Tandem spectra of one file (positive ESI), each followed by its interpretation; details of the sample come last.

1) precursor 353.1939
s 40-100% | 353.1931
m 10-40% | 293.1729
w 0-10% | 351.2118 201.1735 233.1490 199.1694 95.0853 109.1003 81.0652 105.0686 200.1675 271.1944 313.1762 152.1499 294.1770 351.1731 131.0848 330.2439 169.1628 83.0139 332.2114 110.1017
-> Ion formula probably C17H30NaO6+. RT 341 s.

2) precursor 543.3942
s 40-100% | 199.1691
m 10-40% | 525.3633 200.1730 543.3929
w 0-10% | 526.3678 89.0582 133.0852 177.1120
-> Ion formula probably C26H56NO10+. The selected precursor is its M+1 isotope peak. (p = 0.50). RT 341 s.

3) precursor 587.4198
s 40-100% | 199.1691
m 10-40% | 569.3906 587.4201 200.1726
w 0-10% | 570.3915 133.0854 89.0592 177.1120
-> Ranked ion formulas (unconfirmed): C33H55N4O5+ (69% of fragment height). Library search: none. RT 343 s.

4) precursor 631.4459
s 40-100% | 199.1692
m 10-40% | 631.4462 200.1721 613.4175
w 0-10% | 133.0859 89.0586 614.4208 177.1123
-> By mass alone: 133.0859 C6H13O3+, 89.0586 C4H9O2+. Formula: undetermined. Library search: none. RT 343 s.

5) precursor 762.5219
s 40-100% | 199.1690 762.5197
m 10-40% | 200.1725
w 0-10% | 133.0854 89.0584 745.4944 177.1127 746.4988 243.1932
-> [M+NH4]+ of C36H72O15, probably CCCCCCCCCC(=O)OCCOCCOCCOCCOCCOCCOCCOCCOCCOCCOCCOCCOCCO. Likely class: Fatty Acyls. (p = 0.73). RT 343 s.
Possible structures for C36H72O15 [M+NH4]+ (probability): CCCCCCCCCC(=O)OCCOCCOCCOCCOCCOCCOCCOCCOCCOCCOCCOCCOCCO 73% | none of these 27%
Annotated peaks: 89.0584: C4H9O2+ (*CCOCCO) | 133.0854: C6H13O3+ (*CCOCCOCCO) | 199.1690: C12H23O2+ (*CCOC(=O)CCCCCCCCC) | 745.4944: C36H73O15+ | 762.5197: C36H76NO15+ precursor

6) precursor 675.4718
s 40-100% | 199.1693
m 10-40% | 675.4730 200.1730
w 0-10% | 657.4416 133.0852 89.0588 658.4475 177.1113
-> Ion formula probably C32H68NO13+. The selected precursor is its M+1 isotope peak. (p = 0.59). RT 343 s.

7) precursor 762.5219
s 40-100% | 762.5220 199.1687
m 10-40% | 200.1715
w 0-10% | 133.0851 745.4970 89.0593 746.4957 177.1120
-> [M+NH4]+ of C36H72O15, probably CCCCCCCCCC(=O)OCCOCCOCCOCCOCCOCCOCCOCCOCCOCCOCCOCCOCCO. Likely class: Fatty Acyls. (p = 0.73). RT 344 s.
Possible structures for C36H72O15 [M+NH4]+ (probability): CCCCCCCCCC(=O)OCCOCCOCCOCCOCCOCCOCCOCCOCCOCCOCCOCCOCCO 73% | none of these 27%
Annotated peaks: 89.0593: C4H9O2+ (*CCOCCO) | 133.0851: C6H13O3+ (*CCOCCOCCO) | 199.1687: C12H23O2+ (*CCOC(=O)CCCCCCCCC) | 762.5220: C36H76NO15+ precursor

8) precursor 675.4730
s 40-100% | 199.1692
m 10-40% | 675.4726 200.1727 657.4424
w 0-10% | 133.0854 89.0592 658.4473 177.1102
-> Ion formula probably C32H68NO13+. The selected precursor is its M+1 isotope peak. (p = 0.69). RT 344 s.

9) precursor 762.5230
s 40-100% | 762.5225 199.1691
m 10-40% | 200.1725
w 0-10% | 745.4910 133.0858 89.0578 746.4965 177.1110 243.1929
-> [M+NH4]+ of C36H72O15, probably CCCCCCCCCC(=O)OCCOCCOCCOCCOCCOCCOCCOCCOCCOCCOCCOCCOCCO. Likely class: Fatty Acyls. (p = 0.73). RT 344 s.
Possible structures for C36H72O15 [M+NH4]+ (probability): CCCCCCCCCC(=O)OCCOCCOCCOCCOCCOCCOCCOCCOCCOCCOCCOCCOCCO 73% | none of these 27%
Annotated peaks: 133.0858: C6H13O3+ (*CCOCCOCCO) | 199.1691: C12H23O2+ (*CCOC(=O)CCCCCCCCC) | 745.4910: C36H73O15+ | 762.5225: C36H76NO15+ precursor

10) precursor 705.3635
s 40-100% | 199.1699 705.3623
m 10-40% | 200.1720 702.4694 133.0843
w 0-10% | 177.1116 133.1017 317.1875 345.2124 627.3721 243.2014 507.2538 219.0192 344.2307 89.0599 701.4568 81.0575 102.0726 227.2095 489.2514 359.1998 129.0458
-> By mass alone: 133.1017 C10H13+, 89.0599 C4H9O2+. Formula: undetermined. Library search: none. RT 346 s.

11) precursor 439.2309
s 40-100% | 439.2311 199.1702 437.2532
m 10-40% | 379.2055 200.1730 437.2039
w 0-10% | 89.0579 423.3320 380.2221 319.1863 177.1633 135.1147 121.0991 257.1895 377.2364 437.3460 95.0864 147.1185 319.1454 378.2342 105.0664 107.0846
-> Ion formula C21H36NaO8+; adduct and structure open. A better scan would help confirm this. RT 346 s.

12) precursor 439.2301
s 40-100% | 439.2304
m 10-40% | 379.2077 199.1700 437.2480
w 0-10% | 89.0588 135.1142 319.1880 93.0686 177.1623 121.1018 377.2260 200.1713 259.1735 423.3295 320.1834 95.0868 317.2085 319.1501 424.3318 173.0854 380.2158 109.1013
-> Ion C21H36NaO8+, likely [M+Na]+ of C21H36O8; structure open. (p = 0.87). RT 347 s.
Possible structures for C21H36O8 [M+Na]+ (probability): [(2S,3S,4R)-2,3,4-triacetyloxytridecyl] acetate, CCCCCCCCCC(OC(C)=O)C(OC(C)=O)C(COC(C)=O)OC(C)=O 16% | [7-acetyloxy-4,4-bis(3-acetyloxypropyl)heptyl] acetate, CC(=O)OCCCC(CCCOC(C)=O)(CCCOC(C)=O)CCCOC(C)=O 9% | none of these 75%
Annotated peaks: 89.0588: C4H9O2+ | 93.0686: C7H9+ | 109.1013: C8H13+ | 177.1623: C13H21+ | 319.1501: C16H24NaO5+ | 377.2260: C20H34NaO5+ | 379.2077: C19H32NaO6+ | 439.2304: C21H36NaO8+ precursor

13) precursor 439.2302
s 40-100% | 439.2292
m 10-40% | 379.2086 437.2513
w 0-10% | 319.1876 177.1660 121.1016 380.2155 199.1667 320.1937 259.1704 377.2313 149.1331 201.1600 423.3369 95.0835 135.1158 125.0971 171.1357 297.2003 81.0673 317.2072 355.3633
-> Ion formula probably C21H36NaO8+. A better scan would help confirm this. (p = 0.87). RT 348 s.
Annotated peaks: 121.1016: C9H13+ | 135.1158: C10H15+ | 317.2072: C18H30NaO3+ | 379.2086: C19H32NaO6+ | 439.2292: C21H36NaO8+ precursor

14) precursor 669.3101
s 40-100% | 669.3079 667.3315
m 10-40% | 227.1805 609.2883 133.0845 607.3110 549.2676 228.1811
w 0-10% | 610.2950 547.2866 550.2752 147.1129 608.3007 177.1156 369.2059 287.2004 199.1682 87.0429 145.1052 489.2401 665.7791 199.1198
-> Ion formula probably C31H50NaO14+. RT 349 s.

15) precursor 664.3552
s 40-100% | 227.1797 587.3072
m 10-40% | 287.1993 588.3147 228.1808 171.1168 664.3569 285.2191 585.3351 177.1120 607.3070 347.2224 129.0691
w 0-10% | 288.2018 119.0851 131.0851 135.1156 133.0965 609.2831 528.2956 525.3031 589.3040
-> Ion formula probably C31H54NO14+. This ion alone may not settle the call. (p = 0.80). RT 350 s.
Annotated peaks: 119.0851: C9H11+ | 129.0691: C10H9+ | 131.0851: C10H11+ | 135.1156: C10H15+ | 171.1168: C13H15+ | 227.1797: C17H23+ | 285.2191: C20H29O+ | 287.1993: C19H27O2+ | 525.3031: C28H45O9+ | 528.2956: C30H42NO7+ | 587.3072: C29H47O12+ | 588.3147: C29H48O12+• | 664.3569: C31H54NO14+ precursor

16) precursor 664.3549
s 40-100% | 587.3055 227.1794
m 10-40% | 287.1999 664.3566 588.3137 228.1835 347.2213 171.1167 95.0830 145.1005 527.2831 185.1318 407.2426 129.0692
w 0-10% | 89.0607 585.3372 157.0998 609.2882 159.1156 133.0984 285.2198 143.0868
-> Ion formula probably C31H54NO14+. This ion alone may not settle the call. (p = 0.76). RT 351 s.
Annotated peaks: 129.0692: C10H9+ | 145.1005: C11H13+ | 157.0998: C12H13+ | 159.1156: C12H15+ | 171.1167: C13H15+ | 185.1318: C14H17+ | 227.1794: C17H23+ | 285.2198: C20H29O+ | 287.1999: C19H27O2+ | 347.2213: C21H31O4+ | 407.2426: C23H35O6+ | 527.2831: C27H43O10+ | 587.3055: C29H47O12+ | 588.3137: C29H48O12+• | 664.3566: C31H54NO14+ precursor

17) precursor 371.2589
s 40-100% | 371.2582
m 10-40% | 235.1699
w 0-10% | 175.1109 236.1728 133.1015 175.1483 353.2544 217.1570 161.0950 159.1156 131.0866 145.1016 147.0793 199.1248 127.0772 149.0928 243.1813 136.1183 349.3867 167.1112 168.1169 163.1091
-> Ion formula C24H35O3+; adduct and structure open. RT 351 s.

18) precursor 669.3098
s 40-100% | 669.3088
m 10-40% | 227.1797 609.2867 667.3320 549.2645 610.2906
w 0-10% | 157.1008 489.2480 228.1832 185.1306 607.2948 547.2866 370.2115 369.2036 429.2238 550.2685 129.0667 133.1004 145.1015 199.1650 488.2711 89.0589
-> Ion formula probably C31H50NaO14+. (p = 0.71). RT 352 s.
Annotated peaks: 89.0589: C4H9O2+ | 133.1004: C10H13+ | 145.1015: C11H13+ | 157.1008: C12H13+ | 185.1306: C14H17+ | 227.1797: C17H23+ | 369.2036: C21H30NaO4+ | 370.2115: C21H31NaO4+• | 429.2238: C23H34NaO6+ | 609.2867: C29H46NaO12+ | 610.2906: C29H47NaO12+• | 669.3088: C31H50NaO14+ precursor

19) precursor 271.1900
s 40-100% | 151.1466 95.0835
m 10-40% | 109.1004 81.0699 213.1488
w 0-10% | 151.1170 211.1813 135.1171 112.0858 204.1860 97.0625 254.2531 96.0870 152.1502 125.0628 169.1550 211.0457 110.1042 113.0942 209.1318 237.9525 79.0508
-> Ion formula probably C15H27O4+. A better scan would help confirm this. (p = 0.87). RT 352 s.
Annotated peaks: 81.0699: C6H9+ | 109.1004: C8H13+ | 135.1171: C10H15+ | 151.1466: C11H19+ | 213.1488: C12H21O3+

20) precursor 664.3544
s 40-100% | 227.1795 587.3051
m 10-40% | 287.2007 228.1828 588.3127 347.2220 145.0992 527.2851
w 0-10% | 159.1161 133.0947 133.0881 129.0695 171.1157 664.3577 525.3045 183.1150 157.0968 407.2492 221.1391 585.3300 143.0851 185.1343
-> Ion formula probably C31H54NO14+. This ion alone may not settle the call. (p = 0.73). RT 353 s.
Annotated peaks: 129.0695: C10H9+ | 143.0851: C11H11+ | 159.1161: C12H15+ | 171.1157: C13H15+ | 183.1150: C14H15+ | 227.1795: C17H23+ | 287.2007: C19H27O2+ | 347.2220: C21H31O4+ | 525.3045: C28H45O9+ | 527.2851: C27H43O10+ | 587.3051: C29H47O12+ | 588.3127: C29H48O12+• | 664.3577: C31H54NO14+ precursor

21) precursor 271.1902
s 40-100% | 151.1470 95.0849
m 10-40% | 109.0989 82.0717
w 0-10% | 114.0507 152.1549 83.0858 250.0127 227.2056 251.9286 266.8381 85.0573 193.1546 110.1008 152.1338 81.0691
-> Ion formula probably C15H27O4+. A better scan would help confirm this. (p = 0.87). RT 353 s.
Annotated peaks: 81.0691: C6H9+ | 83.0858: C6H11+ | 95.0849: C7H11+ | 151.1470: C11H19+

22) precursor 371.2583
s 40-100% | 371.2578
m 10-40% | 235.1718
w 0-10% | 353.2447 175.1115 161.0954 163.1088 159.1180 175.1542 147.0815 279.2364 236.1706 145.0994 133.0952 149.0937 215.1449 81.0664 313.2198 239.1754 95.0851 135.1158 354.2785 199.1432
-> Ion formula C24H35O3+; adduct and structure open. RT 353 s.

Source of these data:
Organism: Homo sapiens
MS platform: maXis
Study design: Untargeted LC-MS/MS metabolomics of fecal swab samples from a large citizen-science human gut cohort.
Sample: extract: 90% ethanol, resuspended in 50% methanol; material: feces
Study: AmericanGut3K dataset
Tags: Fecal
